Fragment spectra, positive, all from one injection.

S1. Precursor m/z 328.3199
46.0661 28% <C2H8N+>
57.0713 25%
70.0664 20%
71.0846 26% <C5H11+>
72.0809 100% <C4H10N+>
90.0924 32% <C4H12NO+>
98.9830 35%
137.1300 16%
283.2627 82% <C18H35O2+ loss of C2H7N>
328.3226 19% <C20H42NO2+ (precursor)>
Assignment: C20H42NO2+; most likely C20H41NO2 as [M+H]+. No structure assigned. A better scan would help confirm this.
Candidates for C20H41NO2 [M+H]+, with the chance of each: 0.16 2-(dimethylamino)ethyl hexadecanoate, CCCCCCCCCCCCCCCC(=O)OCCN(C)C; 0.09 N-(4-hydroxybutyl)hexadecanamide, CCCCCCCCCCCCCCCC(=O)NCCCCO; 0.75 none of these

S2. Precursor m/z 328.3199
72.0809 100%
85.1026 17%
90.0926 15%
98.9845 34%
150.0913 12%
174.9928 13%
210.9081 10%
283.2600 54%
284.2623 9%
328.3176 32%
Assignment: Ion formula probably C20H42NO2+. This spectrum alone may not be enough to confirm it.

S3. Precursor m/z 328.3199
61.0430 11%
72.0811 100% <C4H10N+>
83.0852 19% <C6H11+>
90.0907 17% <C4H12NO+>
98.9849 18%
280.1073 14%
283.2614 72% <C18H35O2+ loss of C2H7N>
284.2638 10%
293.2093 8%
328.3185 35% <C20H42NO2+ (precursor)>
Assignment: Ion formula probably C20H42NO2+. This spectrum alone may not be enough to confirm it.
Candidates for C20H41NO2 [M+H]+, with the chance of each: 0.12 1-(dimethylamino)ethyl hexadecanoate, CCCCCCCCCCCCCCCC(=O)OC(C)N(C)C; 0.09 2-(dimethylamino)ethyl hexadecanoate, CCCCCCCCCCCCCCCC(=O)OCCN(C)C; 0.79 none of these

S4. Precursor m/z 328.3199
72.0814 100% <C4H10N+>
90.0924 28% <C4H12NO+>
95.0841 13%
98.9835 9%
128.9525 13%
137.0562 13%
156.9588 14%
283.2609 18% <C18H35O2+ loss of C2H7N>
313.0839 16%
328.3211 32% <C20H42NO2+ (precursor)>
Assignment: C20H42NO2+; most likely C20H41NO2 as [M+H]+. No structure assigned.
Candidates for C20H41NO2 [M+H]+, with the chance of each: 0.20 2-(dimethylamino)ethyl hexadecanoate, CCCCCCCCCCCCCCCC(=O)OCCN(C)C; 0.06 N-(4-hydroxybutyl)hexadecanamide, CCCCCCCCCCCCCCCC(=O)NCCCCO; 0.74 none of these

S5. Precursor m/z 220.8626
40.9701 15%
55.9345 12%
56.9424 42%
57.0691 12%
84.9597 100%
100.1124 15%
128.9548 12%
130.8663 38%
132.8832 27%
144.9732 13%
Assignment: No formula scored well. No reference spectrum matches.

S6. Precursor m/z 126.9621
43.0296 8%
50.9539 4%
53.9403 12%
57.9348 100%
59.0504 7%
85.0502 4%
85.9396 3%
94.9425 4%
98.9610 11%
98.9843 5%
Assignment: Likely inorganic or metal-containing ion.

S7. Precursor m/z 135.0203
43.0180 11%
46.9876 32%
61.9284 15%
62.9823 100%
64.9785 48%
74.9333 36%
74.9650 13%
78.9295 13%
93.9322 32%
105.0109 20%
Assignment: Low-mass fragments fit 43.0180 C2H3O+. No formula scored well. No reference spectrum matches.

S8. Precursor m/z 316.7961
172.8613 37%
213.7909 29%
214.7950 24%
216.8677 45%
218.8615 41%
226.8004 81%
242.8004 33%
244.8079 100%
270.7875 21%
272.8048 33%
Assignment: Losses from the precursor: CO2 to 272.8048. No formula scored well. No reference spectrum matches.

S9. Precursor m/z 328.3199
55.0536 12% <C4H7+>
72.0810 100% <C4H10N+>
90.0915 17% <C4H12NO+>
98.9846 11%
164.8724 11%
165.1633 14% <C12H21+ loss of C8H21NO2>
243.1756 13%
257.1742 13%
283.2620 25% <C18H35O2+ loss of C2H7N>
328.3163 40%
Assignment: C20H42NO2+; most likely C20H41NO2 as [M+H]+. No structure assigned.
Candidates for C20H41NO2 [M+H]+, with the chance of each: 0.20 2-(dimethylamino)ethyl hexadecanoate, CCCCCCCCCCCCCCCC(=O)OCCN(C)C; 0.80 none of these

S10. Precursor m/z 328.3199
72.0812 100% <C4H10N+>
83.0851 8% <C6H11+>
90.0908 33% <C4H12NO+>
98.9842 25%
105.0712 9%
164.8717 7%
257.1713 8%
283.2634 22% <C18H35O2+ loss of C2H7N>
311.3125 6%
328.3165 13%
Assignment: C20H42NO2+; most likely C20H41NO2 as [M+H]+. No structure assigned. A better scan would help confirm this.
Candidates for C20H41NO2 [M+H]+, with the chance of each: 0.12 N-(4-hydroxybutyl)hexadecanamide, CCCCCCCCCCCCCCCC(=O)NCCCCO; 0.88 none of these

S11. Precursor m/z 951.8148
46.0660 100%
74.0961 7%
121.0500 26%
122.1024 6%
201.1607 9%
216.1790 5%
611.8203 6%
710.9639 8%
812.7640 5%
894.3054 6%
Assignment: Low-mass fragments fit 74.0961 C4H12N+, 46.0660 C2H8N+. No formula scored well. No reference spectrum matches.

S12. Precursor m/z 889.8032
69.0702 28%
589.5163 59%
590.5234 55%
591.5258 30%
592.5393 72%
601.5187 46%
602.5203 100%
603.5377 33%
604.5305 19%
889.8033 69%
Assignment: Low-mass fragments fit 69.0702 C5H9+. No formula scored well. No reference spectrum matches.

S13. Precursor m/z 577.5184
57.0700 36% <C4H9+>
71.0848 24% <C5H11+>
95.0863 34% <C7H11+>
102.1290 8%
137.1316 10% <C10H17+>
139.1497 15%
226.9487 12%
239.2354 11% <C16H31O+>
441.7805 9%
577.5205 100% <C37H69O4+ (precursor)>
Assignment: Ion formula probably C37H69O4+.

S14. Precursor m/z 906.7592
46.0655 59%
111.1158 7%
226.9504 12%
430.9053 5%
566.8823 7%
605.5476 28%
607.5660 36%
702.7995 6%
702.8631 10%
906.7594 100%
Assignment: Low-mass fragments fit 111.1158 C8H15+, 46.0655 C2H8N+. No formula scored well. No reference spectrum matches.

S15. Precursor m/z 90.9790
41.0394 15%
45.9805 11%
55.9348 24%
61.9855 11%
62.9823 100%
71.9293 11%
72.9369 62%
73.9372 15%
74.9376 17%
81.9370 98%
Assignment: Likely inorganic or metal-containing ion.

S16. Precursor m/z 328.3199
46.0653 14% <C2H8N+>
72.0816 100% <C4H10N+>
90.0918 9% <C4H12NO+>
98.9828 14%
121.0974 6%
269.1217 9%
283.2585 31%
313.1458 8%
314.0879 8%
328.3217 19% <C20H42NO2+ (precursor)>
Assignment: Ion formula probably C20H42NO2+. This spectrum alone may not be enough to confirm it.
Candidates for C20H41NO2 [M+H]+, with the chance of each: 0.10 1-(dimethylamino)ethyl hexadecanoate, CCCCCCCCCCCCCCCC(=O)OC(C)N(C)C; 0.08 2-(dimethylamino)ethyl hexadecanoate, CCCCCCCCCCCCCCCC(=O)OCCN(C)C; 0.82 none of these

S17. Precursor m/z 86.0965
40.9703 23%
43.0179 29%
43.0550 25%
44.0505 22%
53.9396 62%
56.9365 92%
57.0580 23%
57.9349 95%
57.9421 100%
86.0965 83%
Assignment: C5H12N+; most likely C5H11N as [M+H]+. No structure assigned. Some main peaks are unassigned, so the spectrum may be mixed.

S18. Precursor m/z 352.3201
55.0539 22% <C4H7+>
72.0805 100% <C4H10N+>
74.0960 42% <C4H12N+>
83.0502 25% <C5H7O+>
90.0921 46% <C4H12NO+>
90.9760 25%
134.9999 24%
158.9603 22%
307.2615 32% <C20H35O2+ loss of C2H7N>
352.3220 32% <C22H42NO2+ (precursor)>
Assignment: Ion formula probably C22H42NO2+.
Candidates for C22H41NO2 [M+H]+, with the chance of each: 0.11 N-(1-hydroxybutan-2-yl)octadeca-9,12-dienamide, CCCCCC=CCC=CCCCCCCCC(=O)NC(CC)CO; 0.10 2-(dimethylamino)ethyl (9Z,12Z)-octadeca-9,12-dienoate, CCCCCC=CCC=CCCCCCCCC(=O)OCCN(C)C; 0.79 none of these

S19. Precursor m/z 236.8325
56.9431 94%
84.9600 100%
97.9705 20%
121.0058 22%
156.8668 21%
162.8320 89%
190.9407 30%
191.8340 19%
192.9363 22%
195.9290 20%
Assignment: Losses from the precursor: C2H2O3 to 162.8320, HPO3 to 156.8668. No formula scored well. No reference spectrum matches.

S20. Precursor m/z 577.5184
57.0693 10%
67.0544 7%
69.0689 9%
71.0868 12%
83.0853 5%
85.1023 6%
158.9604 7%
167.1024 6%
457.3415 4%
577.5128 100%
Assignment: Low-mass fragments fit 85.1023 C6H13+, 83.0853 C6H11+, 69.0689 C5H9+, 67.0544 C5H7+, 57.0693 C4H9+. No formula scored well. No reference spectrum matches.

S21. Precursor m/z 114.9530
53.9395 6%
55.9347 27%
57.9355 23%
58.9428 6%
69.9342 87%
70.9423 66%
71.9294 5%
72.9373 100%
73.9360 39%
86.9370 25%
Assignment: Likely inorganic or metal-containing ion.

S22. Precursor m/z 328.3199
71.0829 10%
72.0811 100% <C4H10N+>
90.0893 12%
91.0544 10% <C7H7+>
114.9845 9%
227.1776 12%
283.1507 10%
283.2620 56% <C18H35O2+ loss of C2H7N>
284.2691 16%
328.3208 11% <C20H42NO2+ (precursor)>
Assignment: Ion formula probably C20H42NO2+. This spectrum alone may not be enough to confirm it.
Candidates for C20H41NO2 [M+H]+, with the chance of each: 0.10 1-(dimethylamino)ethyl hexadecanoate, CCCCCCCCCCCCCCCC(=O)OC(C)N(C)C; 0.08 2-(dimethylamino)ethyl hexadecanoate, CCCCCCCCCCCCCCCC(=O)OCCN(C)C; 0.82 none of these

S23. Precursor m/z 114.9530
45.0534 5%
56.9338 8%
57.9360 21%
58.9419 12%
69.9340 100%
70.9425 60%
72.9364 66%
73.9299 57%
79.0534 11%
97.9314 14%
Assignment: Likely inorganic or metal-containing ion.

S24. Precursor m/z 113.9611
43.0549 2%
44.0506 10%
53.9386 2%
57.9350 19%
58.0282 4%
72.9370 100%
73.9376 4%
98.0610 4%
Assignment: Likely inorganic or metal-containing ion.

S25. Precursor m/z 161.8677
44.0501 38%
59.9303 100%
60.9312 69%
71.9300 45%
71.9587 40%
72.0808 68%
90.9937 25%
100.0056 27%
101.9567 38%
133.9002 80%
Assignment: No formula scored well. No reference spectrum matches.

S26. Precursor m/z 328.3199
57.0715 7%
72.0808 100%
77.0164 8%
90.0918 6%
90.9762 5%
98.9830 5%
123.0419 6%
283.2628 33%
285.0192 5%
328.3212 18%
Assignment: Losses from the precursor: C2H7N to 283.2628. Candidate ion formulas, none certain: C20H42NO2+ (score 0.57, explains 46%). If right, neutral C20H41NO2, [M+H]+. Under C20H42NO2+: fragment formulas: 283.2628 C18H35O2+, 90.0918 C4H12NO+, 72.0808 C4H10N+. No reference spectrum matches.

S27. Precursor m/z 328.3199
55.0559 10%
72.0810 100% <C4H10N+>
90.0926 32%
150.0904 12%
178.1308 13%
283.2194 8%
283.2615 62% <C18H35O2+ loss of C2H7N>
298.2188 12%
313.1322 9%
328.3153 23%
Assignment: Ion formula probably C20H42NO2+. A better scan would help confirm this.

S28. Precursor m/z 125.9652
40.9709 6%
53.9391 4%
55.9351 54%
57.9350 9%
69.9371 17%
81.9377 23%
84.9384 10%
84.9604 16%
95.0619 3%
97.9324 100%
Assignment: Likely inorganic or metal-containing ion.

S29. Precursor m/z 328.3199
69.0689 5% <C5H9+>
72.0809 100% <C4H10N+>
73.0850 6%
90.0917 28% <C4H12NO+>
125.9779 8%
165.8703 11%
268.2587 8%
283.2604 23%
297.0205 7%
310.3078 6% <C20H40NO+ loss of H2O>
Assignment: Ion formula probably C20H42NO2+. This spectrum alone may not be enough to confirm it.
Candidates for C20H41NO2 [M+H]+, with the chance of each: 0.12 1-(dimethylamino)ethyl hexadecanoate, CCCCCCCCCCCCCCCC(=O)OC(C)N(C)C; 0.09 2-(dimethylamino)ethyl hexadecanoate, CCCCCCCCCCCCCCCC(=O)OCCN(C)C; 0.79 none of these

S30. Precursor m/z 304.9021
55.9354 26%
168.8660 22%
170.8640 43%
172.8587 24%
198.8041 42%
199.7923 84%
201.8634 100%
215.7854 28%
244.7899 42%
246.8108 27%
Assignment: Losses from the precursor: C5H8O4 to 172.8587. No formula scored well. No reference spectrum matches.

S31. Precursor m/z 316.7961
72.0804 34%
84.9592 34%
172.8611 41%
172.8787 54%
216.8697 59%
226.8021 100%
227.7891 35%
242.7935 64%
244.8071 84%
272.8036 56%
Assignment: Low-mass fragments fit 72.0804 C4H10N+. No formula scored well. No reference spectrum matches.

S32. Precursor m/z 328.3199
43.0544 14% <C3H7+>
72.0811 100% <C4H10N+>
97.0993 9%
119.0493 18%
180.0421 10%
183.0033 8%
216.1786 9%
268.2583 12%
283.2599 58%
328.3175 31% <C20H42NO2+ (precursor)>
Assignment: Ion formula probably C20H42NO2+.
Candidates for C20H41NO2 [M+H]+, with the chance of each: 0.38 2-(dimethylamino)ethyl hexadecanoate, CCCCCCCCCCCCCCCC(=O)OCCN(C)C; 0.62 none of these

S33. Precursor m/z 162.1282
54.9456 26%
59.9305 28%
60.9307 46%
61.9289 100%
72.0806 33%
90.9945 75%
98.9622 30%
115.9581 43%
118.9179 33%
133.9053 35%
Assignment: No formula scored well. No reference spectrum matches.

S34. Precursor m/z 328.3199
57.0686 16% <C4H9+>
72.0806 100% <C4H10N+>
90.0933 10%
98.9837 26%
179.1442 16%
210.9091 14%
215.1244 11%
272.9673 12%
283.2614 55% <C18H35O2+ loss of C2H7N>
328.3200 22% <C20H42NO2+ (precursor)>
Assignment: Ion formula probably C20H42NO2+. This spectrum alone may not be enough to confirm it.
Candidates for C20H41NO2 [M+H]+, with the chance of each: 0.10 1-(dimethylamino)ethyl hexadecanoate, CCCCCCCCCCCCCCCC(=O)OC(C)N(C)C; 0.08 2-(dimethylamino)ethyl hexadecanoate, CCCCCCCCCCCCCCCC(=O)OCCN(C)C; 0.82 none of these

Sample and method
Sample origin: Homo sapiens
Mass spectrometer: 6545 Q-TOF LC/MS
Study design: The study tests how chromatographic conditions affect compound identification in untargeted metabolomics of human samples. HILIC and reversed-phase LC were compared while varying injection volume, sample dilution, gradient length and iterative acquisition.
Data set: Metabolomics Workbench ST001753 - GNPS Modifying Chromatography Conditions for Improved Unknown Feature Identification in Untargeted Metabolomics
